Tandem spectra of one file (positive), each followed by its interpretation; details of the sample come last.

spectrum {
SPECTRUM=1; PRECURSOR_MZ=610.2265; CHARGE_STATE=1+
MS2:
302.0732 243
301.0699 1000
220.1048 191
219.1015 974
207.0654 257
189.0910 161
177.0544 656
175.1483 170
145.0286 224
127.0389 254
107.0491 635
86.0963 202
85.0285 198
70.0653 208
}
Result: Fragments with one fitting formula: 86.0963 C5H12N+, 85.0285 C4H5O2+, 70.0653 C4H8N+. RT 2.7 min.

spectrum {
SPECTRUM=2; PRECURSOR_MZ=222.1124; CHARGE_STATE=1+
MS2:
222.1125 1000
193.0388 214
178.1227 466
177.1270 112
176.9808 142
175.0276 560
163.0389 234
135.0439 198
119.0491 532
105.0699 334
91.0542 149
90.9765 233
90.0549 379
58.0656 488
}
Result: Best ion formula, uncertain: C12H16NO3+. RT 2.7 min.
Annotated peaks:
58.0656: C3H8N+
90.0549: C3H8NO2+
91.0542: C7H7+
105.0699: C8H9+
119.0491: C8H7O+
135.0439: C8H7O2+
163.0389: C9H7O3+
178.1227: C11H16NO+
222.1125: C12H16NO3+ (precursor)

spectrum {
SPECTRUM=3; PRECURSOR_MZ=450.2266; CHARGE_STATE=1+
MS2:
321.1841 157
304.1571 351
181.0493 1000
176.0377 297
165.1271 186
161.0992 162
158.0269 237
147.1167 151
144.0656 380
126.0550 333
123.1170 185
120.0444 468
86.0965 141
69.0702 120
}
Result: Likely formula C19H35N3O7S ([M+H]+, ion C19H36N3O7S+). A better scan would help confirm this. RT 2.8 min.
Annotated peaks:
69.0702: C5H9+
86.0965: C5H12N+
120.0444: C7H6NO+
123.1170: C9H15+
126.0550: C6H8NO2+
144.0656: C6H10NO3+
147.1167: C11H15+
158.0269: C6H8NO2S+
161.0992: C8H17OS+
165.1271: C11H17O+
176.0377: C6H10NO3S+
181.0493: C9H9O4+
304.1571: C14H26NO4S+
321.1841: C14H29N2O4S+

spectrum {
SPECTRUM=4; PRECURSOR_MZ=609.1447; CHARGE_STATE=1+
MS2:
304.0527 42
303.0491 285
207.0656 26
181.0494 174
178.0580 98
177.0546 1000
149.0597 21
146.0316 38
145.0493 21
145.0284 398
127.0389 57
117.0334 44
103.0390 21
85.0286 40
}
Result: Best ion formula, uncertain: C27H29O16+. RT 2.6 min.
Annotated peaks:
117.0334: C8H5O+
127.0389: C6H7O3+
145.0284: C9H5O2+
177.0546: C10H9O3+
181.0494: C9H9O4+
303.0491: C15H11O7+

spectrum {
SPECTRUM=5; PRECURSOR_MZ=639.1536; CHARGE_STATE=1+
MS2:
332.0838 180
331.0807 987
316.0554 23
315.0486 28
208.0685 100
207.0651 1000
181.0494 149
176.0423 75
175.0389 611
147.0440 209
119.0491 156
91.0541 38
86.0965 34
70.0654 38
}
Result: The ion is C28H31O17+. Class: Organooxygen compounds. A better scan would help confirm this. RT 2.8 min.
Annotated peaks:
119.0491: C8H7O+
147.0440: C9H7O2+
175.0389: C10H7O3+
181.0494: C9H9O4+
207.0651: C11H11O4+
331.0807: C17H15O7+

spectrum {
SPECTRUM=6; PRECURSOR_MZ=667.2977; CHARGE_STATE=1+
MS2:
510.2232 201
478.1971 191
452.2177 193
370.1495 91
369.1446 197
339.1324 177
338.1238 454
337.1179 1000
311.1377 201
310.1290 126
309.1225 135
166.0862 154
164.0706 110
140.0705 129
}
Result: Likely formula C34H42N4O10 ([M+H]+, ion C34H43N4O10+). RT 2.7 min.
Annotated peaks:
140.0705: C7H10NO2+
164.0706: C9H10NO2+
166.0862: C9H12NO2+
309.1225: C18H17N2O3+
310.1290: C15H20NO6+
311.1377: C18H19N2O3+
337.1179: C19H17N2O4+
339.1324: C19H19N2O4+
369.1446: C20H21N2O5+
452.2177: C25H30N3O5+
478.1971: C26H28N3O6+
510.2232: C27H32N3O7+

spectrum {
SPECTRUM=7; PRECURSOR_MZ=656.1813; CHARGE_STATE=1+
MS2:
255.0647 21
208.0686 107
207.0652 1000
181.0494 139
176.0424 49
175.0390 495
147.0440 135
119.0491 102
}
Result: Likely formula C28H30O17 ([M+NH4]+, ion C28H34NO17+). Class: Organooxygen compounds. RT 2.6 min.
Annotated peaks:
119.0491: C8H7O+
147.0440: C9H7O2+
175.0390: C10H7O3+
181.0494: C9H9O4+
207.0652: C11H11O4+

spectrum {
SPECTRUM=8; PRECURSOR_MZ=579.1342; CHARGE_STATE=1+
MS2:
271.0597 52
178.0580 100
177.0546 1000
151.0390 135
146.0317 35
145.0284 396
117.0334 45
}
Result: Best ion formula, uncertain: C26H27O15+. RT 2.7 min.
Annotated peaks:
117.0334: C8H5O+
145.0284: C9H5O2+
151.0390: C8H7O3+
177.0546: C10H9O3+
271.0597: C15H11O5+

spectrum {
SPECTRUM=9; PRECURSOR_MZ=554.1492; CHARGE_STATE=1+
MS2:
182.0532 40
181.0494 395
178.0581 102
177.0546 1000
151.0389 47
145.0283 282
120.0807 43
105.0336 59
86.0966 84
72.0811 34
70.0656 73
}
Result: Likely formula C24H24O14 ([M+NH4]+, ion C24H28NO14+). RT 2.8 min.
Annotated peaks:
105.0336: C7H5O+
145.0283: C9H5O2+
151.0389: C8H7O3+
177.0546: C10H9O3+
181.0494: C9H9O4+
Ranked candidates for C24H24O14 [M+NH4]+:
0.07 COc1cc(C=CC(=O)OC(C(O)C(=O)O)C(O)C(OC(=O)c2ccc(O)c(OC)c2)C(=O)O)ccc1O (in silico)
0.06 COc1cc(C=CC(=O)OC(C(=O)O)C(O)C(O)C(OC(=O)c2ccc(O)c(OC)c2)C(=O)O)ccc1O (in silico)
0.87 none of these

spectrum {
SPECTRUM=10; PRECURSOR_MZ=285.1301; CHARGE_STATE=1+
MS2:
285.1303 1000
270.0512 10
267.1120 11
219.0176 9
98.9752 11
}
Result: The ion is C12H22NaO6+. This ion alone may not settle the call. RT 2.6 min.

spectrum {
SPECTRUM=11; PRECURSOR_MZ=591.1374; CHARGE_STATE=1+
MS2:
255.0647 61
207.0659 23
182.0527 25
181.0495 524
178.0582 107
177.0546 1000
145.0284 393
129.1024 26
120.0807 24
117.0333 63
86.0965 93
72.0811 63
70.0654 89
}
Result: Fragments with one fitting formula: 86.0965 C5H12N+, 72.0811 C4H10N+, 70.0654 C4H8N+. RT 2.8 min.

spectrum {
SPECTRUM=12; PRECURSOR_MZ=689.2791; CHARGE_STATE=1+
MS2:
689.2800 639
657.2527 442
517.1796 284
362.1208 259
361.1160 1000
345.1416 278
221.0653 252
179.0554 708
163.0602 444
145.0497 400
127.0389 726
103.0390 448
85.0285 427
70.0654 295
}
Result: Mass differences fit CH4O to 657.2527. Tentative formulas, best first: C29H46N4O13P+ (score 0.85, explains 100%); C27H49N2O16S+ (score 0.14, explains 100%). Top candidate: [M+H]+ of C29H45N4O13P. Assuming C29H46N4O13P+: fragment formulas: 657.2527 C28H42N4O12P+, 163.0602 C6H11O5+, 145.0497 C6H9O4+, 127.0389 C6H7O3+, 103.0390 C4H7O3+, 85.0285 C4H5O2+, 70.0654 C4H8N+. RT 2.7 min.

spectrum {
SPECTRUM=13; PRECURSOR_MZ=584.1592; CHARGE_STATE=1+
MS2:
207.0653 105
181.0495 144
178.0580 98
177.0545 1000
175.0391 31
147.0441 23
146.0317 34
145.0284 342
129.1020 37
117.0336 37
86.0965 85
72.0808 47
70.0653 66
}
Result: Best ion formula, uncertain: C25H30NO15+. RT 2.7 min.
Annotated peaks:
145.0284: C9H5O2+
177.0545: C10H9O3+
181.0495: C9H9O4+
207.0653: C11H11O4+
Ranked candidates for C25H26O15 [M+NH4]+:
0.09 COc1cc(C=CC(=O)OC(C(=O)O)C(O)C(O)C(OC(=O)c2cc(OC)c(O)c(OC)c2)C(=O)O)ccc1O (in silico)
0.04 COc1cc(C=CC(=O)OC(C(O)C(=O)O)C(O)C(OC(=O)c2cc(OC)c(O)c(OC)c2)C(=O)O)ccc1O (in silico)
0.87 none of these

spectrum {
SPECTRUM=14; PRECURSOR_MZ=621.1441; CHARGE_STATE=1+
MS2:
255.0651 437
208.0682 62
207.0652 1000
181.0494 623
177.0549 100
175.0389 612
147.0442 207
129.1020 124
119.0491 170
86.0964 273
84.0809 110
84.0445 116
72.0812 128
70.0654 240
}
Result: Fragments with one fitting formula: 86.0964 C5H12N+, 84.0809 C5H10N+, 84.0445 C4H6NO+, 72.0812 C4H10N+, 70.0654 C4H8N+. RT 2.8 min.

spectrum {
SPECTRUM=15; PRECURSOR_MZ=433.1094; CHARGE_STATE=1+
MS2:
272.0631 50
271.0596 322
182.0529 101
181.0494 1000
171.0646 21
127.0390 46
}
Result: Tentative formulas, best first: C16H21N2O12+ (score 0.47, explains 96%). RT 2.8 min.

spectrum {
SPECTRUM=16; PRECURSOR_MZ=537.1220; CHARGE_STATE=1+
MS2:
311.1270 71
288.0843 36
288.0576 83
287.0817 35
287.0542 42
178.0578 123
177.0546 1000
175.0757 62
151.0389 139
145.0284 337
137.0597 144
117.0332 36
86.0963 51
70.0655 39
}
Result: Best ion formula, uncertain: C24H25O14+. This ion alone may not settle the call. RT 2.7 min.
Annotated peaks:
137.0597: C8H9O2+
145.0284: C9H5O2+
151.0389: C8H7O3+
175.0757: C11H11O2+
177.0546: C10H9O3+
287.0542: C15H11O6+
311.1270: C19H19O4+

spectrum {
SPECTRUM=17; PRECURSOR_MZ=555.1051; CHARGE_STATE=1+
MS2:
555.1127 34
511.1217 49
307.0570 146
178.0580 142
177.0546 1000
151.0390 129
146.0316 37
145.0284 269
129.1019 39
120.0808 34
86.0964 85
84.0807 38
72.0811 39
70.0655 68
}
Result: Fragments with one fitting formula: 86.0964 C5H12N+, 70.0655 C4H8N+. Tentative formulas, best first: C17H23N4O17+ (score 0.15, explains 91%). RT 2.7 min.

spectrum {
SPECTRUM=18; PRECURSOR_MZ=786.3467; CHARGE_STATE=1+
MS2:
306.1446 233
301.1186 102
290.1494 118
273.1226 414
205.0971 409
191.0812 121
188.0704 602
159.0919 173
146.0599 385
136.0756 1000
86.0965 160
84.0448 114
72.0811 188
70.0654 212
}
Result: Fragments with one fitting formula: 159.0919 C10H11N2+, 86.0965 C5H12N+, 84.0448 C4H6NO+, 72.0811 C4H10N+, 70.0654 C4H8N+. RT 2.7 min.

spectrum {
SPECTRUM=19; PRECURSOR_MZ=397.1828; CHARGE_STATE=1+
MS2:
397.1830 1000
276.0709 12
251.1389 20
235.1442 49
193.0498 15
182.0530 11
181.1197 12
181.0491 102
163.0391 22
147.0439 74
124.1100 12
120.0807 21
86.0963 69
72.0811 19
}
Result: Fragments with one fitting formula: 120.0807 C8H10N+, 86.0963 C5H12N+, 72.0811 C4H10N+. RT 2.8 min.

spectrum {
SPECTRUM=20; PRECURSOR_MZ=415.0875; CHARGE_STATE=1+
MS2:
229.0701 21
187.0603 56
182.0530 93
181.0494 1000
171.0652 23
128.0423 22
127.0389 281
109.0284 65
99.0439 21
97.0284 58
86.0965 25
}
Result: Tentative formulas, best first: C18H15N4O8+ (score 0.18, explains 96%). RT 2.9 min.

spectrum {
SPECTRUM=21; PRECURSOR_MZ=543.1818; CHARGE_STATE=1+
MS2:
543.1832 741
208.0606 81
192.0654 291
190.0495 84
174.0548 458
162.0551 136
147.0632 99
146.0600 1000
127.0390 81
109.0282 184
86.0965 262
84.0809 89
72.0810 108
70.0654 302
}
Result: Fragments with one fitting formula: 86.0965 C5H12N+, 84.0809 C5H10N+, 72.0810 C4H10N+, 70.0654 C4H8N+. RT 2.7 min.

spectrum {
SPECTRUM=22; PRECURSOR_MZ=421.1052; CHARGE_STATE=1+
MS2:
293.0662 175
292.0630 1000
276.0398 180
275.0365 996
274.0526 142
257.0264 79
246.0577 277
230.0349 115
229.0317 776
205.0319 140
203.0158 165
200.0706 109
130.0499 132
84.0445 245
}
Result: Likely formula C19H20N2O7S ([M+H]+, ion C19H21N2O7S+). Class: Carboxylic acids and derivatives. RT 2.6 min.
Annotated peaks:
84.0445: C4H6NO+
130.0499: C5H8NO3+
200.0706: C12H10NO2+
203.0158: C11H7O2S+
205.0319: C11H9O2S+
229.0317: C13H9O2S+
246.0577: C13H12NO2S+
257.0264: C14H9O3S+
274.0526: C14H12NO3S+
275.0365: C14H11O4S+
292.0630: C14H14NO4S+
Ranked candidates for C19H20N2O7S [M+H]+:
0.15 CC1=C(SCC(NC(=O)CCC(N)C(=O)O)C(=O)O)C(=O)c2ccccc2C1=O (in silico)
0.03 NC(CCC(=O)SCC(N=Cc1cc(O)c2ccccc2c1O)C(=O)O)C(=O)O (in silico)
0.03 NC(CCC(=O)NC(CSCC1=CC(=O)c2ccccc2C1=O)C(=O)O)C(=O)O (in silico)
0.79 none of these

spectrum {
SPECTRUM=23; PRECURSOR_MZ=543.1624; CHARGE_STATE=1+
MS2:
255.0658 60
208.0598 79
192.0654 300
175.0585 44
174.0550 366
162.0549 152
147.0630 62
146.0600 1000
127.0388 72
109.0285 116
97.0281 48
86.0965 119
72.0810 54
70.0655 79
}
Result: Fragments with one fitting formula: 86.0965 C5H12N+, 72.0810 C4H10N+, 70.0655 C4H8N+. RT 2.8 min.

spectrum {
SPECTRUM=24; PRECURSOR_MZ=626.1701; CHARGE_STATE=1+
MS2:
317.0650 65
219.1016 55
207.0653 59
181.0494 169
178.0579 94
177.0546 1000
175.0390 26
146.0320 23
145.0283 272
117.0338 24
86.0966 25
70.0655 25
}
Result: Likely formula C27H28O16 ([M+NH4]+, ion C27H32NO16+). RT 2.7 min.
Annotated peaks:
145.0283: C9H5O2+
177.0546: C10H9O3+
181.0494: C9H9O4+
207.0653: C11H11O4+
219.1016: C13H15O3+
317.0650: C16H13O7+

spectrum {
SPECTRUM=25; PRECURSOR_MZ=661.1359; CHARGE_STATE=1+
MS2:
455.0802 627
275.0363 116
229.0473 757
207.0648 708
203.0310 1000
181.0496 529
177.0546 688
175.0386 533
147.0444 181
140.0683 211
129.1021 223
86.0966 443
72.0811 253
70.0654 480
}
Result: Fragments with one fitting formula: 86.0966 C5H12N+, 72.0811 C4H10N+, 70.0654 C4H8N+. RT 2.8 min.

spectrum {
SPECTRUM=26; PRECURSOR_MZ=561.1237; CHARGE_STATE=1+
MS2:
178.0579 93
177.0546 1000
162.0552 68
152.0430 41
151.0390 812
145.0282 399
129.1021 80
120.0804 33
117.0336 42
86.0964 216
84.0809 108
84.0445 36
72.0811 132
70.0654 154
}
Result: Fragments with one fitting formula: 86.0964 C5H12N+, 84.0809 C5H10N+, 72.0811 C4H10N+, 70.0654 C4H8N+. RT 2.7 min.

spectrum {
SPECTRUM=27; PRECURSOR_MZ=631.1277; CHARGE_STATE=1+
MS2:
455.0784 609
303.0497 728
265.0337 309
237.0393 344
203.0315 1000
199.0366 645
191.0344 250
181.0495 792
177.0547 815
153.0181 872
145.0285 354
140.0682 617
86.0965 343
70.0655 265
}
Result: Fragments with one fitting formula: 86.0965 C5H12N+, 70.0655 C4H8N+. RT 2.6 min.

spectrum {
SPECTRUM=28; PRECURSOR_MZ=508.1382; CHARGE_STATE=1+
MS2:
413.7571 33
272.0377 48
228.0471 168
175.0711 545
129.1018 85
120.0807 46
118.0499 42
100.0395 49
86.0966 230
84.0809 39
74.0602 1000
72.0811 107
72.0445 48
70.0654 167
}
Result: Fragments with one fitting formula: 86.0966 C5H12N+, 74.0602 C3H8NO+, 72.0811 C4H10N+, 70.0654 C4H8N+. Tentative formulas, best first: C22H26N3O9S+ (score 0.08, explains 92%). RT 2.8 min.

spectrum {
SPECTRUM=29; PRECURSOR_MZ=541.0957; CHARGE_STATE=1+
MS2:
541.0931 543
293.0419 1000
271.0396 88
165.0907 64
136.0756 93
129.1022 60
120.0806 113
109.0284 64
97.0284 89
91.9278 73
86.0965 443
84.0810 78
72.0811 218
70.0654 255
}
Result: Fragments with one fitting formula: 120.0806 C8H10N+, 86.0965 C5H12N+, 84.0810 C5H10N+, 72.0811 C4H10N+, 70.0654 C4H8N+. RT 2.9 min.

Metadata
Organism or sample type: Mus musculus
Acquired on: Q Exactive
Preparation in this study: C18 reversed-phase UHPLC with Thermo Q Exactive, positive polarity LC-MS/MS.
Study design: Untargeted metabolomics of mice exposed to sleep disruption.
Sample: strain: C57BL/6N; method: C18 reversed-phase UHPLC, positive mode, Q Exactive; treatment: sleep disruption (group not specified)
Data set: ONR MouseStudy
Tags: Sleep disruption
